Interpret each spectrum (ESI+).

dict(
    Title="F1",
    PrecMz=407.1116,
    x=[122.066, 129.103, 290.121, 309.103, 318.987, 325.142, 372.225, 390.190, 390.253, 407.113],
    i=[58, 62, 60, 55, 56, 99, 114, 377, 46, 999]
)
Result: No annotation. Elutes at 27 s.

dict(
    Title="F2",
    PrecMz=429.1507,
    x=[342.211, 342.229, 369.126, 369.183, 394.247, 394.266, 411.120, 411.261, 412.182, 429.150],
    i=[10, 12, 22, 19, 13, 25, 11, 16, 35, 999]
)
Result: No confident match or formula. Elutes at 27 s.

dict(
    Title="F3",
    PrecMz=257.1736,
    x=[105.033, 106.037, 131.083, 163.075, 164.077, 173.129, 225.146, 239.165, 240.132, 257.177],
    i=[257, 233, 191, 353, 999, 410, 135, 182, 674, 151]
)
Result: Neutral losses: CH4O to 225.146. Elutes at 31 s.

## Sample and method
Species: Mus musculus
Treatment: palmitate + oleate
Method: QTOF positive mode
Material: macrophages
Genotype: RAGE knockout
Study: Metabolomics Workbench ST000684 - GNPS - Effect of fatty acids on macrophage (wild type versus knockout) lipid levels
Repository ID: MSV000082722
